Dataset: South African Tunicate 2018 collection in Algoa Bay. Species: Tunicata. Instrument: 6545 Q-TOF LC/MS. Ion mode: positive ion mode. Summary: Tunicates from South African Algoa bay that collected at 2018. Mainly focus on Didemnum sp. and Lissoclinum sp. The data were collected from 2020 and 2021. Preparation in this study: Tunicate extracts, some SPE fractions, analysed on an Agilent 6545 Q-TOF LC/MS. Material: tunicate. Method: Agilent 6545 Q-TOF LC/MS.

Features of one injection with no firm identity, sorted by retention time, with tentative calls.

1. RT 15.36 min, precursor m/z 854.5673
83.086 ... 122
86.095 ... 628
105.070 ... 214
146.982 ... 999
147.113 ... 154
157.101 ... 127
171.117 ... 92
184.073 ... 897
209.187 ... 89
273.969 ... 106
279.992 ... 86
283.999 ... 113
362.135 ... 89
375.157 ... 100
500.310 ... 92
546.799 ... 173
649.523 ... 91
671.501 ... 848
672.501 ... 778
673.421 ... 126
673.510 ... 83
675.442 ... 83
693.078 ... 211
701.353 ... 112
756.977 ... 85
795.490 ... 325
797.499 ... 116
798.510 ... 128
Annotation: Tentatively the lipid PC 40:7 (C48H82NO8P, [M+Na]+).
Annotated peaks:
797.499 C44H73NNaO8P+•
795.490 C45H73NaO8P+ (loss of C3H9N)
500.310 C24H48NNaO6P+
209.187 C12H26NaO+
171.117 C13H15+
157.101 C12H13+
146.982 C2H5NaO4P+
105.070 C8H9+
83.086 C6H11+

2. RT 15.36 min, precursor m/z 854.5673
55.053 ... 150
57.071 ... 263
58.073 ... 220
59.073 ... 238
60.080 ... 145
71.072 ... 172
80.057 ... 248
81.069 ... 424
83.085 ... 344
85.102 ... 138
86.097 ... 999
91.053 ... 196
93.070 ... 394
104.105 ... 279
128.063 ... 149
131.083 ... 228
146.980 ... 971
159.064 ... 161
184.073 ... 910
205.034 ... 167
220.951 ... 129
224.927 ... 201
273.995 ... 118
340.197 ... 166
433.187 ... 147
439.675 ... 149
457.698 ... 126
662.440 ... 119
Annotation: Ion formula probably C48H82NNaO8P+.
Annotated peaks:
159.064 C7H11O4+
93.070 C7H9+
91.053 C7H7+
86.097 C5H12N+
83.085 C6H11+
81.069 C6H9+
60.080 C3H10N+
55.053 C4H7+

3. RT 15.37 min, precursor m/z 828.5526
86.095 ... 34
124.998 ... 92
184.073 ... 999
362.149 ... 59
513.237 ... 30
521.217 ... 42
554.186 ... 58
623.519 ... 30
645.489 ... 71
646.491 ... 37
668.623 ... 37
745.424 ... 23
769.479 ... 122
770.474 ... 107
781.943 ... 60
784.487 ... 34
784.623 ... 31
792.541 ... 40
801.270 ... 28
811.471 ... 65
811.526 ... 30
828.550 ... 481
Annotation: Likely formula C48H78NO8P ([M+H]+, ion C48H79NO8P+).
Annotated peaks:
828.550 C48H79NO8P+ precursor
770.474 C44H69NO8P+ (loss of C4H10)
769.479 C45H70O8P+ (loss of C3H9N)
645.489 C43H65O4+

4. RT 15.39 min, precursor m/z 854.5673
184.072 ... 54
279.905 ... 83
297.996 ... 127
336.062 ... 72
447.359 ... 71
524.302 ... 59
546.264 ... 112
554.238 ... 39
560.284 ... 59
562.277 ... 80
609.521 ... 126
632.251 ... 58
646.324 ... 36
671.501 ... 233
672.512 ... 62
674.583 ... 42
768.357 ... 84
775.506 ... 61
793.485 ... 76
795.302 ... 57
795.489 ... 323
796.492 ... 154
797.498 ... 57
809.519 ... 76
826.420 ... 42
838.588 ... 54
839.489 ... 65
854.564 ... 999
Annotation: Tentatively the lipid PC 40:7 (C48H82NO8P, [M+Na]+).

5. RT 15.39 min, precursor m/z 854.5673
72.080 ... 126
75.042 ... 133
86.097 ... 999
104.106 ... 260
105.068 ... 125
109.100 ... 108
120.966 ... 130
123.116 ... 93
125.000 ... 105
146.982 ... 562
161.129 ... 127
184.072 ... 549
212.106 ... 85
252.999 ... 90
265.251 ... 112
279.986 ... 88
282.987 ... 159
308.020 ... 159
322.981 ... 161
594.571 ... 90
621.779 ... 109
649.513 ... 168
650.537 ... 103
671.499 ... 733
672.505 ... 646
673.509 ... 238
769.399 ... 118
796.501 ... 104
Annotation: Probably PC 40:7, C48H82NO8P, as [M+Na]+.
Annotated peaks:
796.501 C45H74NaO8P+•
212.106 C14H14NO+
146.982 C2H5NaO4P+
123.116 C9H15+
109.100 C8H13+
86.097 C5H12N+
72.080 C4H10N+

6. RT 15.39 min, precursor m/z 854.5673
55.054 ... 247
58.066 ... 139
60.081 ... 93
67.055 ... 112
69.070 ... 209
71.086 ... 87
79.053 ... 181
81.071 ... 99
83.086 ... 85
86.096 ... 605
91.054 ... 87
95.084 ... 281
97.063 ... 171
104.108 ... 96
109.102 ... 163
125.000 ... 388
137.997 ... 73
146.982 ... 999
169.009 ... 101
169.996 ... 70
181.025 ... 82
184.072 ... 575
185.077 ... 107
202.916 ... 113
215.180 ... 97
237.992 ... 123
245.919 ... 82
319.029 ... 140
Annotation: Tentatively the lipid PC 40:7 (C48H82NO8P, [M+Na]+). This scan alone may not settle the call.
Annotated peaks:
215.180 C16H23+
181.025 C3H11NaO5P+
146.982 C2H5NaO4P+
104.108 C5H14NO+
97.063 C4H10NaO+
91.054 C7H7+
86.096 C5H12N+
83.086 C6H11+
71.086 C5H11+
69.070 C5H9+
67.055 C5H7+
60.081 C3H10N+
58.066 C3H8N+
55.054 C4H7+

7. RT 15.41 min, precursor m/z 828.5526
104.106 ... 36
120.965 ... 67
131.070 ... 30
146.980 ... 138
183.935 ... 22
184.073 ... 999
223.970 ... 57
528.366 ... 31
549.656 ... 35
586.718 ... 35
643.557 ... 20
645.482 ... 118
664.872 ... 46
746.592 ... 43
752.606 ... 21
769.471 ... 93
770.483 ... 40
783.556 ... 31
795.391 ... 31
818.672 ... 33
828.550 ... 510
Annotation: Ion formula probably C46H80NNaO8P+. This scan alone may not settle the call.

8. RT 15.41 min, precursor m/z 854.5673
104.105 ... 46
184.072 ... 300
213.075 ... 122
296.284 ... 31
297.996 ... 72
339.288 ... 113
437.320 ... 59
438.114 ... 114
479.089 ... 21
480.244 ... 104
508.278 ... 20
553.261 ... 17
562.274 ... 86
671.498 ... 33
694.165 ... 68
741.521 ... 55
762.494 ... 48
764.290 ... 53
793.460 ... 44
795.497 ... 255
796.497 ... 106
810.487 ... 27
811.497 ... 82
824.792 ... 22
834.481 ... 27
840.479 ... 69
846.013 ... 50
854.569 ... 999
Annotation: Ion formula probably C48H82NNaO8P+.
Annotated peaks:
854.569 C48H82NNaO8P+ precursor
795.497 C45H73NaO8P+ (loss of C3H9N)
508.278 C25H44NNaO6P+
213.075 C10H13O5+

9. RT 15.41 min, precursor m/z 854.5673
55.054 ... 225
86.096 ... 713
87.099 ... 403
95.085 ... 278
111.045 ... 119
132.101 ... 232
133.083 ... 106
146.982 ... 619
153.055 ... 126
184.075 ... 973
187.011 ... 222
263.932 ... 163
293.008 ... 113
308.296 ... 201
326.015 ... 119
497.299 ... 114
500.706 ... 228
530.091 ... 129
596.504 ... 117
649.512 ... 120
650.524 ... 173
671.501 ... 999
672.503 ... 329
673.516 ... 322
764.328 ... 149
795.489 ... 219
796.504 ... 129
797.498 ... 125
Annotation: Ion formula probably C48H82NNaO8P+.
Annotated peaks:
797.498 C44H73NNaO8P+•
796.504 C45H74NaO8P+•
795.489 C45H73NaO8P+ (loss of C3H9N)
497.299 C25H47NaO6P+
308.296 C20H38NO+
153.055 C8H9O3+
146.982 C2H5NaO4P+
132.101 C6H14NO2+
95.085 C7H11+
86.096 C5H12N+
55.054 C4H7+

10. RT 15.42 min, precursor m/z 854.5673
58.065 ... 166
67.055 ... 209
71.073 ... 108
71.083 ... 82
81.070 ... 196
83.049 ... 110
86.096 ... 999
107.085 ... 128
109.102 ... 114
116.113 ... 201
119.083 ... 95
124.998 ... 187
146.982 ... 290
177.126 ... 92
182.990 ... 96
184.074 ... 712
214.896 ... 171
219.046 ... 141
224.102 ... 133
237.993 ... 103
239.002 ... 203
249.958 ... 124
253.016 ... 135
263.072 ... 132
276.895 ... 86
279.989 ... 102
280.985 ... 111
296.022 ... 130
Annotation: Tentatively the lipid PC 40:7 (C48H82NO8P, [M+Na]+). This scan alone may not settle the call.
Annotated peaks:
280.985 C11H6O7P+
146.982 C2H5NaO4P+
109.102 C8H13+
107.085 C8H11+
86.096 C5H12N+
83.049 C5H7O+
81.070 C6H9+
67.055 C5H7+
58.065 C3H8N+

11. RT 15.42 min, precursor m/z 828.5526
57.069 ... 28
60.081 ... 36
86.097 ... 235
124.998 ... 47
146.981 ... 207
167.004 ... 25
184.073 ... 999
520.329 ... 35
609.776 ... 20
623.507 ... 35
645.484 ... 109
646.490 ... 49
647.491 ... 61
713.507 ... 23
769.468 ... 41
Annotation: Ion formula probably C46H80NNaO8P+. Likely class: Glycerophospholipids.
Annotated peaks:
146.981 C2H5NaO4P+
86.097 C5H12N+

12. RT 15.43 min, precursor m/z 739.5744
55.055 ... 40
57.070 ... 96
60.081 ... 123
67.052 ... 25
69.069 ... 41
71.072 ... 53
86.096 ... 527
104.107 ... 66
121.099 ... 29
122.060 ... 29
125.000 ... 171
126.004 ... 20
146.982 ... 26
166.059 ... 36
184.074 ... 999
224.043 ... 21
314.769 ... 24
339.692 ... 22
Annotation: Tentatively the lipid SM 37:4;O2 (C42H79N2O6P, [M+H]+).
Annotated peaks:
125.000 C2H6O4P+
104.107 C5H14NO+
86.096 C5H12N+
69.069 C5H9+
60.081 C3H10N+
57.070 C4H9+

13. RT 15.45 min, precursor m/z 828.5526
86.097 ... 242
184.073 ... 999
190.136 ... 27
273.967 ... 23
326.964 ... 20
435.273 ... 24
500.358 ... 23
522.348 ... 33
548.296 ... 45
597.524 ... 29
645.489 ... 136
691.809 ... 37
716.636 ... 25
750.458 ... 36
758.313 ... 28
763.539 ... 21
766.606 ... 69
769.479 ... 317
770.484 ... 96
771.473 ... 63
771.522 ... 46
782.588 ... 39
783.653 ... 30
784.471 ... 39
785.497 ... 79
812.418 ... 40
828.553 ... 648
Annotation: Ion formula probably C48H79NO8P+.
Annotated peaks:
828.553 C48H79NO8P+ precursor
769.479 C45H70O8P+ (loss of C3H9N)
86.097 C5H12N+

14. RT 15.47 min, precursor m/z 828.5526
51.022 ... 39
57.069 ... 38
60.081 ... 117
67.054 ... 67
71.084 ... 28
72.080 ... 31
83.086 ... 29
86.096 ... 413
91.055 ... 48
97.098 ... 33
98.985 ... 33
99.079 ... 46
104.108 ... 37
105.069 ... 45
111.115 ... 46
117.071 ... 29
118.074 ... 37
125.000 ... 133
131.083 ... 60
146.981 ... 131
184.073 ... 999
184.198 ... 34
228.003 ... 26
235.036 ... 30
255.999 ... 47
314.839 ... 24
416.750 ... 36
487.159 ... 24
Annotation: Ion formula probably C46H80NNaO8P+. Likely class: Glycerophospholipids.
Annotated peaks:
146.981 C2H5NaO4P+
86.096 C5H12N+
67.054 C5H7+
60.081 C3H10N+

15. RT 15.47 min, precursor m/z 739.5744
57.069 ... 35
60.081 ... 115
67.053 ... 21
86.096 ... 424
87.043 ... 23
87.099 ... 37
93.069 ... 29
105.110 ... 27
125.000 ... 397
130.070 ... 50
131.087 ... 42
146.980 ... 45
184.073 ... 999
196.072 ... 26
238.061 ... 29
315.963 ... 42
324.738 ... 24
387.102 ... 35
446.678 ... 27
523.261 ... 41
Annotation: Tentatively the lipid SM 37:4;O2 (C42H79N2O6P, [M+H]+).
Annotated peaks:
125.000 C2H6O4P+
86.096 C5H12N+
60.081 C3H10N+

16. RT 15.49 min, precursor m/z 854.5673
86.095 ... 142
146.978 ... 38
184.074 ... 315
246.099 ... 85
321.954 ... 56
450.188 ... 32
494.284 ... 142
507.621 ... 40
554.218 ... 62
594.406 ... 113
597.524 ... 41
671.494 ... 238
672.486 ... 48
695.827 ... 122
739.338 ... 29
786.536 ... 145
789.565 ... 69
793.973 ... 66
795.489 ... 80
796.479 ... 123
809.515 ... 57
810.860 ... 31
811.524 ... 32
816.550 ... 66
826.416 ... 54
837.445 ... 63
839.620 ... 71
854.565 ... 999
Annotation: Ion formula probably C48H82NNaO8P+.

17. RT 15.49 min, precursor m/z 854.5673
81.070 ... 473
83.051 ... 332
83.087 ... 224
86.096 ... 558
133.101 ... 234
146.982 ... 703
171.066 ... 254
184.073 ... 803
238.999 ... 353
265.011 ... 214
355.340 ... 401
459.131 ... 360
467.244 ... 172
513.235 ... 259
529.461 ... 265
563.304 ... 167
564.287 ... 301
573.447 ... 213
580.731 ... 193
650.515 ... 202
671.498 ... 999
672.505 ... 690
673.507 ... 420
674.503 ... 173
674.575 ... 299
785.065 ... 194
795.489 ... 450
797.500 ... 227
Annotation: Tentatively the lipid PC 40:7 (C48H82NO8P, [M+Na]+).
Annotated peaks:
797.500 C44H73NNaO8P+•
795.489 C45H73NaO8P+ (loss of C3H9N)
573.447 C34H62NaO5+
564.287 C30H45O8P+•
513.235 C27H39NaO6P+
238.999 C9H6NO5P+•
171.066 C8H11O4+
146.982 C2H5NaO4P+
133.101 C10H13+
86.096 C5H12N+
81.070 C6H9+

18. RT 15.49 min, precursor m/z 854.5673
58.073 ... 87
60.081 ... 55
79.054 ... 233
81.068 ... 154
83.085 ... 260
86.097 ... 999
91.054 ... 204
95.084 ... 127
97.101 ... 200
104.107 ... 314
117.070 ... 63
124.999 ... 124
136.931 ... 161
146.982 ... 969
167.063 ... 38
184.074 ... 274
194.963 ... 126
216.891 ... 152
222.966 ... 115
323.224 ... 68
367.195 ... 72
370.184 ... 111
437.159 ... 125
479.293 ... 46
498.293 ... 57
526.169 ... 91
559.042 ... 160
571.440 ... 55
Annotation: Tentatively the lipid PC 42:9;O (C50H82NO9P, [M+H-H2O]+).
Annotated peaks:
479.293 C27H44O5P+
124.999 C2H6O4P+
117.070 C9H9+
104.107 C5H14NO+
97.101 C7H13+
91.054 C7H7+
86.097 C5H12N+
83.085 C6H11+
79.054 C6H7+
60.081 C3H10N+
